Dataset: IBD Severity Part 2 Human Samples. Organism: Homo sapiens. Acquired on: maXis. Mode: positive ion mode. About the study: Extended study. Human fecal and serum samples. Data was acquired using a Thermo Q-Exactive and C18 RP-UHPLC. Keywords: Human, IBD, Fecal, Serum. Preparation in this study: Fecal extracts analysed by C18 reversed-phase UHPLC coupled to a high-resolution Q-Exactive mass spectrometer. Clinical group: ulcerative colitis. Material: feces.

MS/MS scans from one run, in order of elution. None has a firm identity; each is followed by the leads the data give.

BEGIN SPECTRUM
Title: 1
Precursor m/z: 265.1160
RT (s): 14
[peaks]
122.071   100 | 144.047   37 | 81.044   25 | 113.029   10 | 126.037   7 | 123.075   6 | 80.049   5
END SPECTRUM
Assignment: Best ion formula, uncertain: C12H17N4OS+. A better scan would help confirm this. Confidence 0.63.

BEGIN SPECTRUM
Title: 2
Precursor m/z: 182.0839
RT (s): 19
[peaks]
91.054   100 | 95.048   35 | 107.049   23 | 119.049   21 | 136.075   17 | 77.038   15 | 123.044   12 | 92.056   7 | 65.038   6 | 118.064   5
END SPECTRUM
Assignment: Neutral losses: CH2O2 to 136.075, C2H5NO2 to 107.049. Tentatively Tyrosine, NC(Cc1ccc(O)cc1)C(=O)O (C9H11NO3, [M+H]+). Confidence 0.63.
Ranked candidates for C9H11NO3 [M+H]+: 0.63 Tyrosine, NC(Cc1ccc(O)cc1)C(=O)O; 0.37 none of these

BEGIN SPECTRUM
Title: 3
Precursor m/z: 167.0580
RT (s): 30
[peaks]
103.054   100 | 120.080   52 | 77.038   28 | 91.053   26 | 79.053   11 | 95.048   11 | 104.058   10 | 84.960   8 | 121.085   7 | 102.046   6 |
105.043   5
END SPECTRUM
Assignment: Ion formula C6H7N4O2+; adduct and structure open. Some main peaks are unassigned, so the spectrum may be mixed.

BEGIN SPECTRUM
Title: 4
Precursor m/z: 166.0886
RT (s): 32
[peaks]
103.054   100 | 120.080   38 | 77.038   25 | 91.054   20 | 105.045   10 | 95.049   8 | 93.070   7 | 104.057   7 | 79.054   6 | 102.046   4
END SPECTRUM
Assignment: Neutral losses: CH2O2 to 120.080. Tentatively Phenylalanine, NC(Cc1ccccc1)C(=O)O (C9H11NO2, [M+H]+). Confidence 0.67.
Ranked candidates for C9H11NO2 [M+H]+: 0.67 Phenylalanine, NC(Cc1ccccc1)C(=O)O; 0.33 none of these

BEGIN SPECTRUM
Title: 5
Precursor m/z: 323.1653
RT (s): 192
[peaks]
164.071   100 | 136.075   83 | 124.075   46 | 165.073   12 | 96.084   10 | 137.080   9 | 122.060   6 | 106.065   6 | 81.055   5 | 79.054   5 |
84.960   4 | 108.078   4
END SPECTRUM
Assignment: Best ion formula, uncertain: C16H23N2O5+. A better scan would help confirm this. Confidence 0.79.

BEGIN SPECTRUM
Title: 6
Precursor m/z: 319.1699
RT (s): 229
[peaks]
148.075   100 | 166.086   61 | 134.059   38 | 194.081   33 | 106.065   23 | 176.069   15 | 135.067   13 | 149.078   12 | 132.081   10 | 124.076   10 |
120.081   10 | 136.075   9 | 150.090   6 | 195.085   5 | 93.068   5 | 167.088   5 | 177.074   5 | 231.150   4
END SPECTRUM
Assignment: Ion C17H23N2O4+, likely [M+H]+ of C17H22N2O4; structure open. Confidence 0.87.

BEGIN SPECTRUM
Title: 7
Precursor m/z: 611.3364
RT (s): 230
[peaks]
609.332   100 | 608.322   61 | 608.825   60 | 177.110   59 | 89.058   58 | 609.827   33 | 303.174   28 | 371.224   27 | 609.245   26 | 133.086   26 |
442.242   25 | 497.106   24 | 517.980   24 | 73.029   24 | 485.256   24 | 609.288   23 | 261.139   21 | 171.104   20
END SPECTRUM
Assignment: Best ion formula, uncertain: C33H45N4O7+. What was isolated is the M+2 isotope of that ion. Confidence 0.66.

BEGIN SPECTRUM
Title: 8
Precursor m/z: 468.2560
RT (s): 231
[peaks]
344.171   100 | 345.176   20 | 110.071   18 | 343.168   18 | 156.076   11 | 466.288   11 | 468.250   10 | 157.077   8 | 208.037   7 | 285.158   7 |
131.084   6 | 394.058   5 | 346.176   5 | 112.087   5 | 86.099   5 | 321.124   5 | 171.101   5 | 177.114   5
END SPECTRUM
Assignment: Best ion formula, uncertain: C26H34N3O5+. A better scan would help confirm this. Confidence 0.65.

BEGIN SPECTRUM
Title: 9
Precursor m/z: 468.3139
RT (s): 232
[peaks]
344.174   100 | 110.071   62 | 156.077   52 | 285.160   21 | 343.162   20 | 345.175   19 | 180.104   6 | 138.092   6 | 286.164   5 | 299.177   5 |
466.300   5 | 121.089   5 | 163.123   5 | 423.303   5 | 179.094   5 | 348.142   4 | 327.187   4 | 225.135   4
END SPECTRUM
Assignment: Best ion formula, uncertain: C24H42N3O6+. A better scan would help confirm this. Some main peaks are unassigned, so the spectrum may be mixed.

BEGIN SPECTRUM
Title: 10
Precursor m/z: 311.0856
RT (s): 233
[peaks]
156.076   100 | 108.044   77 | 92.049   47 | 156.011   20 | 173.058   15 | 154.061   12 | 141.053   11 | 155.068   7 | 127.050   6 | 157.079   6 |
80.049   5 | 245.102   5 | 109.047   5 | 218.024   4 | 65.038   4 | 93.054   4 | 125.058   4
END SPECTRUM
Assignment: Tentatively Sulfadimethoxine, COc1cc(NS(=O)(=O)c2ccc(N)cc2)nc(OC)n1 (C12H14N4O4S, [M+H]+). A better scan would help confirm this. Confidence 0.65.
Ranked candidates for C12H14N4O4S [M+H]+: 0.65 Sulfadimethoxine, COc1cc(NS(=O)(=O)c2ccc(N)cc2)nc(OC)n1; 0.07 Sulfadoxine, COc1ncnc(NS(=O)(=O)c2ccc(N)cc2)c1OC; 0.05 sulphamoprine, COc1cc(OC)nc(NS(=O)(=O)c2ccc(N)cc2)n1; 0.23 none of these

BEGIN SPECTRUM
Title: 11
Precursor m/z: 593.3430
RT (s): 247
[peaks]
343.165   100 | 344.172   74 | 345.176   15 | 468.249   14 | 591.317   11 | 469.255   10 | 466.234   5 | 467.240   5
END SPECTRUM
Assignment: Best ion formula, uncertain: C33H45N4O6+. A better scan would help confirm this. Confidence 0.69.

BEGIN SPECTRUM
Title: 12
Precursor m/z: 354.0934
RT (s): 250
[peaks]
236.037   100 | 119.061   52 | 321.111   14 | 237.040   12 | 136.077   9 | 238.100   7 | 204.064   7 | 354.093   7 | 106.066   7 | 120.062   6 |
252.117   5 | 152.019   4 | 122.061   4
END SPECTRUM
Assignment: Tentatively Cc1c(OCC(F)(F)F)ccnc1CSc1nc2ccccc2[nH]1 (C16H14F3N3OS, [M+H]+). A better scan would help confirm this. Confidence 0.55.
Ranked candidates for C16H14F3N3OS [M+H]+: 0.55 Cc1c(OCC(F)(F)F)ccnc1CSc1nc2ccccc2[nH]1; 0.45 none of these

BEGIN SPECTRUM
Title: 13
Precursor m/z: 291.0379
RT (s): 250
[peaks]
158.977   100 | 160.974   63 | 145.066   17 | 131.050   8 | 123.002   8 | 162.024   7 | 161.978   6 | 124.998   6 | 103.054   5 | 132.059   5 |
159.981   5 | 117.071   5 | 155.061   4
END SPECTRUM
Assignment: Probably not a sample metabolite as such: calcium adduct ion, CaC7H13N3O7+. Confidence 0.51.

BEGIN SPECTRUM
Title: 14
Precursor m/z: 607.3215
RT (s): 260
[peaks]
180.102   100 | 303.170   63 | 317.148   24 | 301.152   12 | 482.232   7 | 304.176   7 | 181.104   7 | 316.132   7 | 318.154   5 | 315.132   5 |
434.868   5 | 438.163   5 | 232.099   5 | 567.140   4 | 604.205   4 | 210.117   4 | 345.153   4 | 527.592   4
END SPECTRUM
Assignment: Ion C33H43N4O7+, likely [M+H]+ of C33H42N4O7; structure open. Likely class: Tetrapyrroles and derivatives. Confidence 0.86.

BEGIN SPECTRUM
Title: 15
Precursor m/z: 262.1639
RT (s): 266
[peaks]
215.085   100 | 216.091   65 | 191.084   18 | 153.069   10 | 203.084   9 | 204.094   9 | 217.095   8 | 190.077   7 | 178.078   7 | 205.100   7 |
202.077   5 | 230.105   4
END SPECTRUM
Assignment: Ion formula C19H20N+; adduct and structure open. Some main peaks are unassigned, so the spectrum may be mixed.

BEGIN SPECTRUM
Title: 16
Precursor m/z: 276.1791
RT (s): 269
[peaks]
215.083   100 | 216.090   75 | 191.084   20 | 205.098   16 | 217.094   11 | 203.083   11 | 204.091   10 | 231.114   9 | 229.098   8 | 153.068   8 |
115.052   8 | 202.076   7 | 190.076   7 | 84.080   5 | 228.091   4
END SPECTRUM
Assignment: Best ion formula, uncertain: C20H22N+. Confidence 0.80.

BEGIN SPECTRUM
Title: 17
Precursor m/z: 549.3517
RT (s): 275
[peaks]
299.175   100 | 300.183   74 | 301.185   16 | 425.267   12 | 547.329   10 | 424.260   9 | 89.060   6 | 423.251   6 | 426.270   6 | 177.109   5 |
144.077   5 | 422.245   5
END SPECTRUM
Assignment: Ion C32H45N4O4+, likely [M+H]+ of C32H44N4O4; structure open. A better scan would help confirm this. Confidence 0.71.

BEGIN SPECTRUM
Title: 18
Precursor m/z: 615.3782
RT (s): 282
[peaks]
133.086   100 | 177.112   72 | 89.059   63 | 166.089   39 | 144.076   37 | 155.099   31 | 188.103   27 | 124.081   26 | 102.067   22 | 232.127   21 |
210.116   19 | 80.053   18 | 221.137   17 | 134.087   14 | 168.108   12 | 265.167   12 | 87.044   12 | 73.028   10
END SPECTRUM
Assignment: Ion C32H55O11+, likely [M+H]+ of C32H54O11; structure open. A better scan would help confirm this. Confidence 0.85.

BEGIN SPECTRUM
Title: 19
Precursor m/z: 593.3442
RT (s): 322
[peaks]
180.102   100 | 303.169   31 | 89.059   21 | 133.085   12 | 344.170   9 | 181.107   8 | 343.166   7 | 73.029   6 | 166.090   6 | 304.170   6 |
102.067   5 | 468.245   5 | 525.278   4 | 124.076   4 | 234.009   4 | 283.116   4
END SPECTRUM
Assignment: Tentatively Urobilinogen, CCC1=C(C)C(Cc2[nH]c(Cc3[nH]c(CC4NC(=O)C(C)=C4CC)c(C)c3CCC(=O)O)c(CCC(=O)O)c2C)NC1=O (C33H44N4O6, [M+H]+). Confidence 0.57.
Ranked candidates for C33H44N4O6 [M+H]+: 0.57 Urobilinogen, CCC1=C(C)C(Cc2[nH]c(Cc3[nH]c(CC4NC(=O)C(C)=C4CC)c(C)c3CCC(=O)O)c(CCC(=O)O)c2C)NC1=O; 0.08 CCC1=C(C)C(Cc2[nH]c(Cc3[nH]c(CC4NC(=O)C(CC)=C4C)c(C)c3CCC(=O)O)c(CCC(=O)O)c2C)NC1=O; 0.35 none of these

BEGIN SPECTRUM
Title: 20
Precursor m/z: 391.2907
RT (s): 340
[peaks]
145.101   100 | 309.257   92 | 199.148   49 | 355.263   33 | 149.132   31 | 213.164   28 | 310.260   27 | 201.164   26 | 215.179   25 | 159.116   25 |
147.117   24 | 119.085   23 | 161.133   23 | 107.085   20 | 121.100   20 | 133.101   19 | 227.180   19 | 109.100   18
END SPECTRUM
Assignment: Neutral losses: 2 H2O to 355.263. Ion C24H39O4+, likely [M+H]+ of C24H38O4; structure open. Likely class: Steroids and steroid derivatives. A better scan would help confirm this. Confidence 0.82.
Ranked candidates for C24H38O4 [M+H]+: 0.30 Apocholic acid, CC(CCC(=O)O)C1CCC2=C3CCC4CC(O)CCC4(C)C3CC(O)C21C; 0.06 CC(CCC(=O)O)C1CCC2C3CCC4CCCCC4(C)C3C(=O)C(O)C12C; 0.05 3beta-Hydroxy-11-oxo-5beta-cholan-24-oic Acid, CC(CCC(=O)O)C1CCC2C3CCC4CC(O)CCC4(C)C3C(=O)CC12C; 0.03 3a,7k-chenodeoxy-cholic-acid, CC(CCC(=O)O)C1CCC2C3C(=O)CC4CC(O)CCC4(C)C3CCC12C; 0.56 none of these

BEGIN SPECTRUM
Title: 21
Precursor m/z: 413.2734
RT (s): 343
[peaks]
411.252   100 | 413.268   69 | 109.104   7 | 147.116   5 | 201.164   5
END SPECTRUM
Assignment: Best ion formula, uncertain: C26H37O4+. Possibly formed in the source.

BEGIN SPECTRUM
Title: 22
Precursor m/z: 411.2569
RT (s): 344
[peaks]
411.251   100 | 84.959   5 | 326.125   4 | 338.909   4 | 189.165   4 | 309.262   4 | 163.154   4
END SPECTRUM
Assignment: Best ion formula, uncertain: C24H36NaO4+. A better scan would help confirm this.

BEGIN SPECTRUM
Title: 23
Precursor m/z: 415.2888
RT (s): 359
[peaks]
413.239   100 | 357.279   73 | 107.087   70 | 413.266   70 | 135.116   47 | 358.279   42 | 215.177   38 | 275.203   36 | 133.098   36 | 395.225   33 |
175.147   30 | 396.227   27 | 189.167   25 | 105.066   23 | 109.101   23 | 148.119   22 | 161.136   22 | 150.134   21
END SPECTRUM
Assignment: Best ion formula, uncertain: C26H39O4+. Possibly formed in the source.

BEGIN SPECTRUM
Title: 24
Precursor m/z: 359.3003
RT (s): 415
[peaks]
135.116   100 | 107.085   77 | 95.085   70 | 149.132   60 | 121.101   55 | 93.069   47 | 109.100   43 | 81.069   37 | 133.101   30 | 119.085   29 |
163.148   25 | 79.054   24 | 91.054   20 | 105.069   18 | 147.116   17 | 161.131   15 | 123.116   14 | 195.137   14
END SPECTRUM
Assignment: Tentatively Lithocholic acid, CC(CCC(=O)O)C1CCC2C3CCC4CC(O)CCC4(C)C3CCC12C (C24H40O3, [M+H-H2O]+). Likely class: Steroids and steroid derivatives. Confidence 0.60.
Ranked candidates for C24H40O3 [M+H-H2O]+: 0.60 Lithocholic acid, CC(CCC(=O)O)C1CCC2C3CCC4CC(O)CCC4(C)C3CCC12C; 0.04 CC(CCC(=O)O)C1CCC2C3CCC4CCCC(O)C4(C)C3CCC12C; 0.03 7alpha-Hydroxy-5beta-cholan-24-oic Acid, CC(CCC(=O)O)C1CCC2C3C(O)CC4CCCCC4(C)C3CCC12C; 0.33 none of these

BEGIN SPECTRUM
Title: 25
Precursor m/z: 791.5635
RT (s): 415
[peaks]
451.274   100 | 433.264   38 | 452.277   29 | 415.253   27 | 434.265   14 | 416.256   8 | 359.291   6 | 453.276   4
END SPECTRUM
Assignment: Ion formula C48H80KO6+; adduct and structure open. This ion alone may not settle the call. Some main peaks are unassigned, so the spectrum may be mixed.
